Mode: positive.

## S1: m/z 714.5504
Main peaks:
262.251 [C18H32N+]
Other peaks:
245.225 [C18H29+], 250.251 [C17H32N+], 263.255, 272.257 [C16H34NO2+], 280.262 [C18H34NO+], 504.476 [C33H62NO2+], 516.476 [C34H62NO2+ (loss of C6H14O7)], 517.480, 518.491 [C34H64NO2+ (loss of C6H12O7)], 534.486 [C34H64NO3+ (loss of C6H12O6)], 535.490, 696.541
-> A weak lead: HexCer 34:2;O3, C40H75NO9, [M+H]+. Observed at 599 s.

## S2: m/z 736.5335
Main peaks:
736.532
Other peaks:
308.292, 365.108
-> Composition C40H75NNaO9+; not identified further. This ion alone may not settle the call. Observed at 599 s.

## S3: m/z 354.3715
Main peaks:
284.293 [C18H38NO+ (loss of C5H10)], 354.372 [precursor]
Other peaks:
285.297
-> Likely formula C23H47NO ([M+H]+, ion C23H48NO+). Observed at 604 s.
Candidates for C23H47NO [M+H]+, with the chance of each: amylamine-C18:0, CCCCCCCCCCCCCCCCCC(=O)NCCCCC: 0.30; N-(3-methylbutyl)octadecanamide, CCCCCCCCCCCCCCCCCC(=O)NCCC(C)C: 0.14; CCCCCNC(=O)CCCCCCCCCCCCCCC(C)C (in silico): 0.05; CCCCCCCCCCCCCCCCCC(=O)NCC(C)CC (in silico): 0.04; something else: 0.47

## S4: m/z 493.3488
Main peaks:
327.251 [C19H35O4+ (loss of C8H15NaO2)], 349.234, 493.349 [precursor]
Other peaks:
109.101 [C8H13+], 127.110 [C8H15O+], 328.254, 329.254, 350.238
-> Best ion formula, uncertain: C27H50NaO6+. Observed at 617 s.

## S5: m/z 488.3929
Main peaks:
127.109, 327.251 [C19H35O4+ (loss of C8H19NO2)]
Other peaks:
109.102, 328.254, 349.231
-> Likely formula C27H50O6 ([M+NH4]+, ion C27H54NO6+). A better scan would help confirm this. Observed at 618 s.

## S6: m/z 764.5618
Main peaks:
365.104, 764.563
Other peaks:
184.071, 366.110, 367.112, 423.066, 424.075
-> Composition C42H79NNaO9+; not identified further. This ion alone may not settle the call. Observed at 629 s.

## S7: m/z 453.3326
Main peaks:
187.034 [C9H8NaO3+]
Other peaks:
188.038, 205.044, 453.333 [precursor]
-> Best ion formula, uncertain: C28H46NaO3+. Observed at 640 s.
Candidates for C28H46O3 [M+Na]+, with the chance of each: Cc1c(O)cc2c(c1C=O)OC(C)(CCCC(C)CCCC(C)CCCC(C)C)CC2: 0.11; Cc1cc(O)c(C=O)c2c1OC(C)(CCCC(C)CCCC(C)CCCC(C)C)CC2: 0.10; CC(=O)c1c(O)ccc2c1OC(C)(CCCC(C)CCCC(C)CCCC(C)C)CC2: 0.06; CC(=O)c1cc2c(cc1O)OC(C)(CCCC(C)CCCC(C)CCCC(C)C)CC2: 0.04; something else: 0.69

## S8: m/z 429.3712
Main peaks:
165.090 [C10H13O2+], 167.067, 177.090 [C11H13O2+]
Other peaks:
121.098, 135.079 [C9H11O+], 137.092, 149.094 [C10H13O+], 151.073 [C9H11O2+], 163.110 [C11H15O+], 165.051, 166.095, 175.071, 175.108, 191.104 [C12H15O2+], 201.125 [C14H17O+], 205.122 [C13H17O2+], 207.098, 219.135 [C14H19O2+], 221.115, 233.151 [C15H21O2+ (loss of C14H28)], 365.102, 429.369 [precursor]
-> Best ion formula, uncertain: C29H49O2+. Observed at 642 s.
Candidates, with the chance of each: Cc1c(C)c2c(c(C)c1O)C=CC(C)(CCCC(C)CCCC(C)CCCC(C)C)O2 as [M+H]+: 0.30; Tocopherylquinone, CC1=C(C)C(=O)C(CCC(C)(O)CCCC(C)CCCC(C)CCCC(C)C)=C(C)C1=O as [M+H-H2O]+: 0.07; something else: 0.63

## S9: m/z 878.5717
Main peaks:
575.503, 576.506
Other peaks:
188.089 [C8H14NO4+], 220.036, 365.105, 577.511, 794.536, 878.564 [precursor]
-> [M+H]+ of C45H84NO13P; a weak lead is CCCCCC=CCC=CCCCCCCCC(=O)OC(COC(=O)CCCCCCCCCCCCCCC)COP(=O)(O)OCCNCC1(O)OCC(O)C(O)C1O or something close to it. Observed at 644 s.
Candidates for C45H84NO13P [M+H]+, with the chance of each: CCCCCC=CCC=CCCCCCCCC(=O)OC(COC(=O)CCCCCCCCCCCCCCC)COP(=O)(O)OCCNCC1(O)OCC(O)C(O)C1O: 0.60; something else: 0.40

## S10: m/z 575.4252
Main peaks:
575.427 [precursor]
Other peaks:
271.188 [C15H27O4+], 272.188, 293.167, 325.230 [C17H34NaO4+], 365.105, 381.308 [C25H42NaO+ (loss of C8H18O5)], 409.329 [C25H45O4+ (loss of C8H15NaO2)], 431.315, 465.389, 466.378 [C32H50O2+•], 573.459
-> Best ion formula, uncertain: C33H60NaO6+. Observed at 680 s.

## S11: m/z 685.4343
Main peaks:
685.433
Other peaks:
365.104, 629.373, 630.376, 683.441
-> Best ion formula, uncertain: C42H63NaO4P+. This ion alone may not settle the call. Observed at 686 s.

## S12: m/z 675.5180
Main peaks:
675.515 [precursor]
Other peaks:
209.113 [C10H18NaO3+], 355.280, 365.106, 447.303 [C25H44NaO5+], 467.403, 475.340, 476.339, 551.339
-> Best ion formula, uncertain: C39H72NaO7+. Observed at 703 s.

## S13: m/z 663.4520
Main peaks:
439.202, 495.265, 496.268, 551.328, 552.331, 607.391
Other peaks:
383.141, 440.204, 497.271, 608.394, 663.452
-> Composition C42H64O4P+; not identified further. Observed at 706 s.

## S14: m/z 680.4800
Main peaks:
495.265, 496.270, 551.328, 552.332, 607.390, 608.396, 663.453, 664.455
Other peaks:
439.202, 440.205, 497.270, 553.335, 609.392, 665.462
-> [M+NH4]+ of C42H63O4P, probably Tris(2,4-di-tert-butylphenyl)phosphate, CC(C)(C)c1ccc(OP(=O)(Oc2ccc(C(C)(C)C)cc2C(C)(C)C)Oc2ccc(C(C)(C)C)cc2C(C)(C)C)c(C(C)(C)C)c1. Observed at 708 s.

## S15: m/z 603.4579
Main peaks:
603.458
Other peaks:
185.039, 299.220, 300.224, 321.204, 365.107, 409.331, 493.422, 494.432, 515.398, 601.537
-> Composition C35H64NaO6+; not identified further. A better scan would help confirm this. Observed at 711 s.

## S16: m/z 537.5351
Main peaks:
282.278 [C18H36NO+]
Other peaks:
281.293 [C18H37N2+], 283.280, 299.305 [C18H39N2O+], 300.308
-> [M+H]+ of C34H68N2O2; a weak lead is N-[2-(hexadecanoylamino)ethyl]hexadecanamide, CCCCCCCCCCCCCCCC(=O)NCCNC(=O)CCCCCCCCCCCCCCC or something close to it. Observed at 718 s.
Candidates for C34H68N2O2 [M+H]+, with the chance of each: N-[2-(hexadecanoylamino)ethyl]hexadecanamide, CCCCCCCCCCCCCCCC(=O)NCCNC(=O)CCCCCCCCCCCCCCC: 0.68; something else: 0.32

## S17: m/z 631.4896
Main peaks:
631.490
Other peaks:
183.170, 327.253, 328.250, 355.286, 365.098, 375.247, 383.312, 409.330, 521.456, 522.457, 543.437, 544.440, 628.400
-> Best ion formula, uncertain: C37H68NaO6+. A better scan would help confirm this. Observed at 750 s.

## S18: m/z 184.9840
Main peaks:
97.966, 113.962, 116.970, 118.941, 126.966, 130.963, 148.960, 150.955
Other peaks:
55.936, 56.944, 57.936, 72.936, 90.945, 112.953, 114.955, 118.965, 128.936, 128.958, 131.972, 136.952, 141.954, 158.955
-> Likely inorganic or metal-containing ion. Observed at 796 s.

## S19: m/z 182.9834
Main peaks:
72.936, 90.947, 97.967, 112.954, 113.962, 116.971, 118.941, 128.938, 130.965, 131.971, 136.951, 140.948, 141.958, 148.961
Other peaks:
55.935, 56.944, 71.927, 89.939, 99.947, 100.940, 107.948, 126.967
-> Likely inorganic or metal-containing ion. Observed at 800 s.

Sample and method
Source given for the study: food metagenome
Mass spectrometer: maXis
Study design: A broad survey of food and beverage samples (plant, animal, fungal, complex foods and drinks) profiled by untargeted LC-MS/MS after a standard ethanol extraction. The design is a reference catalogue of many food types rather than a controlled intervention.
Sample: method: C18 reverse phase UHPLC, ESI positive, Bruker maXis impact HD; setting: solid material, frozen; material: MMs_Peanut_Chocolate_Candies; food category: food_source_complex; extract: ethanol-water (19:1)
Data set: GFOP - Food - Beverage - Data set 1
